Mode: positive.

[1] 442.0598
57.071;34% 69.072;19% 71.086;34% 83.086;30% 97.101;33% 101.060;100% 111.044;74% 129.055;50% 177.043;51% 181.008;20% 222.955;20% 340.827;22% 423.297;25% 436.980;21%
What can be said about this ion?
By mass alone: 129.055 C6H9O3+, 111.044 C6H7O2+, 101.060 C5H9O2+, 97.101 C7H13+, 83.086 C6H11+. It comes off at 27.4 min.

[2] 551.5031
55.055;6%(C4H7+) 57.071;100%(C4H9+) 67.055;19%(C5H7+) 69.071;23%(C5H9+) 71.086;98%(C5H11+) 75.027;5% 81.070;46%(C6H9+) 83.086;48%(C6H11+) 85.065;3% 85.102;65%(C6H13+) 93.037;12% 95.086;86%(C7H11+) 97.102;27%(C7H13+) 99.117;7%(C7H15+) 107.049;2% 109.102;49%(C8H13+) 111.117;8%(C8H15+) 113.133;2% 123.117;26%(C9H15+) 125.133;4% 137.133;9%(C10H17+) 149.060;1% 151.148;4%(C11H19+) 165.164;2% 177.043;2% 179.040;2% 221.226;3% 239.237;14%(C16H31O+) 285.046;2% 327.078;4% 336.052;2% 338.049;2% 383.140;15% 439.203;30% 495.266;22% 551.500;23%(C35H67O4+ (precursor))
Which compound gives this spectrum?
Best ion formula, uncertain: C35H67O4+. It comes off at 27.4 min.

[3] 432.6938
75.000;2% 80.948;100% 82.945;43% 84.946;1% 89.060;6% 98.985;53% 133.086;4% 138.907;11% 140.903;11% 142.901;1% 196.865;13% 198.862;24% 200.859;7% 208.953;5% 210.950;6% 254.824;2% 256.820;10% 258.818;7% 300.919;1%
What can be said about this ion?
Reads as inorganic or metal-containing ion. Confidence 0.80. It comes off at 27.4 min.

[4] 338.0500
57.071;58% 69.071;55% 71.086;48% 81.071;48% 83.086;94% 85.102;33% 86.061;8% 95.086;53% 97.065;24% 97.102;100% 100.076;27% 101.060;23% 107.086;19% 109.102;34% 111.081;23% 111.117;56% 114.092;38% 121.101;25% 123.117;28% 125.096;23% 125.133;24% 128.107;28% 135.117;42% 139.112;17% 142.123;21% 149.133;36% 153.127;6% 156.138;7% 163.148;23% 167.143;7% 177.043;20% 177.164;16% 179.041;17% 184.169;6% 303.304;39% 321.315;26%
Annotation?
By mass alone: 135.117 C10H15+, 128.107 C7H14NO+, 125.133 C9H17+, 125.096 C8H13O+, 123.117 C9H15+, 121.101 C9H13+, 114.092 C6H12NO+, 111.117 C8H15+, 111.081 C7H11O+, 109.102 C8H13+, 107.086 C8H11+, 101.060 C5H9O2+, 100.076 C5H10NO+, 97.102 C7H13+, 97.065 C6H9O+, 95.086 C7H11+, 86.061 C4H8NO+, 85.102 C6H13+, 83.086 C6H11+, 81.071 C6H9+, 69.071 C5H9+. It comes off at 27.4 min.

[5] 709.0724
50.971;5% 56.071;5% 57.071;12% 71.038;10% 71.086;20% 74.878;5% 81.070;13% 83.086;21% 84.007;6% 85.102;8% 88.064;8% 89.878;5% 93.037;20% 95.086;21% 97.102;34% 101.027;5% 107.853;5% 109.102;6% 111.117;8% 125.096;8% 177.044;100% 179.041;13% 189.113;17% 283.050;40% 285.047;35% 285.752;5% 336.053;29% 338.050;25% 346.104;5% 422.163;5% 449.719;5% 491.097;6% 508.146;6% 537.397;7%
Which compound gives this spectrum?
By mass alone: 125.096 C8H13O+, 111.117 C8H15+, 109.102 C8H13+, 97.102 C7H13+, 95.086 C7H11+, 85.102 C6H13+, 83.086 C6H11+, 81.070 C6H9+, 71.086 C5H11+. It comes off at 27.4 min.

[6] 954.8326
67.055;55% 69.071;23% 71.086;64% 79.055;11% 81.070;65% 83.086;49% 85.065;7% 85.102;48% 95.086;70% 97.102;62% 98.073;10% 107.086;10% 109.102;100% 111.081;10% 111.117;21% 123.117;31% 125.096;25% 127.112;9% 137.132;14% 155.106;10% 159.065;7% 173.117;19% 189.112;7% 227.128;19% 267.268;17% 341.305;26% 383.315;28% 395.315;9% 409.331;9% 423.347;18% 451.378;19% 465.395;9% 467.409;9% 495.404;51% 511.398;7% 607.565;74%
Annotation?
By mass alone: 137.132 C10H17+, 127.112 C8H15O+, 125.096 C8H13O+, 123.117 C9H15+, 111.117 C8H15+, 111.081 C7H11O+, 109.102 C8H13+, 107.086 C8H11+, 97.102 C7H13+, 95.086 C7H11+, 85.102 C6H13+, 85.065 C5H9O+, 83.086 C6H11+, 81.070 C6H9+, 79.055 C6H7+, 71.086 C5H11+, 69.071 C5H9+, 67.055 C5H7+. It comes off at 27.4 min.

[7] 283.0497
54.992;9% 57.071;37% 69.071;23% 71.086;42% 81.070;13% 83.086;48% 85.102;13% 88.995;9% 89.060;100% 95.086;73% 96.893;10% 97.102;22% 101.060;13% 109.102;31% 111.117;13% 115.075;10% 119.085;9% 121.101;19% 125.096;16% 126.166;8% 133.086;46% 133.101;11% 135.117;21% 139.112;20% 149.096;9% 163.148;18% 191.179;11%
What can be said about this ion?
By mass alone: 133.086 C6H13O3+, 125.096 C8H13O+, 119.085 C9H11+, 115.075 C6H11O2+, 101.060 C5H9O2+, 97.102 C7H13+, 95.086 C7H11+, 89.060 C4H9O2+, 85.102 C6H13+, 83.086 C6H11+, 81.070 C6H9+, 71.086 C5H11+, 69.071 C5H9+. Ranked ion formulas (unconfirmed): C9H17O6P2+ (score 0.11, explains 79%). It comes off at 27.4 min.

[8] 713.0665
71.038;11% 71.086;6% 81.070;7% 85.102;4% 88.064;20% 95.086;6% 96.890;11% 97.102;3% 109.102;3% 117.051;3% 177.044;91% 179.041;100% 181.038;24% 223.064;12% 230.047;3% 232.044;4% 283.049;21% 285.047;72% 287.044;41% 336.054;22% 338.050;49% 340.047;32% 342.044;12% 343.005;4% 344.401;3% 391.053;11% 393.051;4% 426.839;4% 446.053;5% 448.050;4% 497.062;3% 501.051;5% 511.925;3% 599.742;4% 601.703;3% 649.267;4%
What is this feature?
By mass alone: 95.086 C7H11+, 81.070 C6H9+, 71.086 C5H11+. It comes off at 27.5 min.

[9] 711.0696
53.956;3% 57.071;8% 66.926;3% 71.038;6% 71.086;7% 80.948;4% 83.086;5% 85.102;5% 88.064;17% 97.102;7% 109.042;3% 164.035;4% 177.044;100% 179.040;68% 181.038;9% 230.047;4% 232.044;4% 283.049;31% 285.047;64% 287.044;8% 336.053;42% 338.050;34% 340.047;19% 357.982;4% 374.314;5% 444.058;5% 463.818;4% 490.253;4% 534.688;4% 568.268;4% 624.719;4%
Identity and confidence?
By mass alone: 97.102 C7H13+, 83.086 C6H11+, 71.086 C5H11+. It comes off at 27.5 min.

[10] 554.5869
55.055;7%(C4H7+) 57.071;81%(C4H9+) 69.071;12%(C5H9+) 71.086;83%(C5H11+) 75.027;12% 80.948;11% 82.945;12% 83.086;16%(C6H11+) 85.102;47%(C6H13+) 89.060;21% 91.058;4% 93.037;25% 95.086;12%(C7H11+) 96.893;6% 97.102;14%(C7H13+) 99.117;12%(C7H15+) 101.060;4% 103.076;22%(C5H11O2+) 105.037;5% 111.117;5%(C8H15+) 117.091;7%(C6H13O2+) 121.102;3% 125.096;5%(C8H13O+) 131.107;4%(C7H15O2+) 179.041;3% 187.170;4% 200.859;6% 201.185;4% 229.216;3% 257.247;78%(C16H33O2+) 258.818;6% 279.858;3% 285.279;100% 436.176;4% 441.208;5% 474.341;4%
Annotation?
Likely formula C36H72O2 ([M+NH4]+, ion C36H76NO2+). Confidence 0.96. It comes off at 27.5 min.

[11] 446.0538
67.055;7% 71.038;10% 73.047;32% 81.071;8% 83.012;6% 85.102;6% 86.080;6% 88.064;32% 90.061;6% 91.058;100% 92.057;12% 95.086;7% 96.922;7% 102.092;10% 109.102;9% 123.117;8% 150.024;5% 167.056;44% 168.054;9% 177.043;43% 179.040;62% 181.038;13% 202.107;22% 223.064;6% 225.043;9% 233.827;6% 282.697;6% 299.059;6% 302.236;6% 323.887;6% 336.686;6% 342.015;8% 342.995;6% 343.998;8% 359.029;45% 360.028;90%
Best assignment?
By mass alone: 123.117 C9H15+, 109.102 C8H13+, 102.092 C5H12NO+, 95.086 C7H11+, 85.102 C6H13+, 81.071 C6H9+, 67.055 C5H7+. It comes off at 27.5 min.

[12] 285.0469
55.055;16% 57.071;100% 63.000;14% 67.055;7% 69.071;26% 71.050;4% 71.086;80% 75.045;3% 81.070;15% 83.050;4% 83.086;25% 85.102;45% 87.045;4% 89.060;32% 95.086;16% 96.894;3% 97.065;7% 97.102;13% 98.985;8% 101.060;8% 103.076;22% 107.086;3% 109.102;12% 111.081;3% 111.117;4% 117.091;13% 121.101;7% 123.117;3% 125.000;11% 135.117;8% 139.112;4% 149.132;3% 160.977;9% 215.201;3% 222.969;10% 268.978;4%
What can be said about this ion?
By mass alone: 103.076 C5H11O2+, 101.060 C5H9O2+, 89.060 C4H9O2+, 83.086 C6H11+, 81.070 C6H9+, 71.086 C5H11+, 69.071 C5H9+, 67.055 C5H7+. It comes off at 27.5 min.

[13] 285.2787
55.055;11%(C4H7+) 57.071;100%(C4H9+) 63.000;7% 67.055;3% 69.071;26%(C5H9+) 71.050;3% 71.086;68%(C5H11+) 81.070;13%(C6H9+) 83.050;5%(C5H7O+) 83.086;25%(C6H11+) 85.102;42%(C6H13+) 89.060;37% 95.086;14%(C7H11+ (C11H26O2 lost)) 97.065;8%(C6H9O+ (C12H28O lost)) 97.102;16%(C7H13+ (C11H24O2 lost)) 98.985;5% 101.060;5%(C5H9O2+ (C13H28 lost)) 103.076;24%(C5H11O2+ (C13H26 lost)) 107.086;8%(C8H11+ (C10H26O2 lost)) 109.102;12%(C8H13+ (C10H24O2 lost)) 111.081;3% 117.091;9%(C6H13O2+ (C12H24 lost)) 121.101;8%(C9H13+ (C9H24O2 lost)) 123.117;2% 125.000;6% 125.096;5%(C8H13O+ (C10H24O lost)) 131.107;6%(C7H15O2+ (C11H22 lost)) 135.117;5%(C10H15+ (C8H22O2 lost)) 139.112;5%(C9H15O+ (C9H22O lost)) 145.122;3% 149.133;3% 160.977;7% 163.148;3% 187.169;3% 268.979;6% 285.279;10%(C18H37O2+ (precursor))
What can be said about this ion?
[M+H]+ of C18H36O2; probably stearic acid, CCCCCCCCCCCCCCCCCC(=O)O or a near isomer. Likely class: Fatty Acyls. Confidence 0.82. It comes off at 27.5 min.
Candidates for C18H36O2 [M+H]+, with the chance of each: stearic acid, CCCCCCCCCCCCCCCCCC(=O)O 0.43; ethyl hexadecanoate, CCCCCCCCCCCCCCCC(=O)OCC 0.06; not listed 0.51

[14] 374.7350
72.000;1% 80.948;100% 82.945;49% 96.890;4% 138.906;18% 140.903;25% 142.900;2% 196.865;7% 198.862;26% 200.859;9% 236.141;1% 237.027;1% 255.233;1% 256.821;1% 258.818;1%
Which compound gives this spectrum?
Reads as inorganic or metal-containing ion. Confidence 0.80. It comes off at 27.5 min.

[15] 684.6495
55.019;10%(C3H3O+) 55.055;32%(C4H7+) 57.071;52%(C4H9+) 67.055;70%(C5H7+) 69.071;34%(C5H9+) 71.086;46%(C5H11+) 73.047;11% 81.070;45%(C6H9+) 83.050;21%(C5H7O+) 83.086;65%(C6H11+) 85.065;11%(C5H9O+) 85.102;22%(C6H13+) 89.006;7% 91.058;29% 95.050;10%(C6H7O+) 95.086;100%(C7H11+) 96.894;10% 97.102;37%(C7H13+) 101.060;94%(C5H9O2+) 109.101;57%(C8H13+) 111.081;10%(C7H11O+) 111.117;12%(C8H15+) 113.060;30%(C6H9O2+) 123.117;8%(C9H15+) 125.096;22%(C8H13O+) 129.055;12%(C6H9O3+) 141.091;8%(C8H13O2+) 173.117;12%(C9H17O3+) 223.064;27% 224.064;11% 225.042;7% 239.095;11% 299.060;9% 355.070;8% 359.028;39% 418.992;7%
Best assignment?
Tentatively (3-methoxy-2-nonadecanoyloxypropyl) nonadecanoate, CCCCCCCCCCCCCCCCCCC(=O)OCC(COC)OC(=O)CCCCCCCCCCCCCCCCCC or a related isomer (C42H82O5, [M+NH4]+). Likely class: Glycerolipids. Confidence 0.50. It comes off at 27.6 min.

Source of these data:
Organism listed for the study: Bathymodiolus antarcticus|1684310
Acquired on: Q Exactive
Preparation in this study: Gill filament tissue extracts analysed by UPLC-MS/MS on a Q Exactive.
This injection: material: gill filament
Dataset: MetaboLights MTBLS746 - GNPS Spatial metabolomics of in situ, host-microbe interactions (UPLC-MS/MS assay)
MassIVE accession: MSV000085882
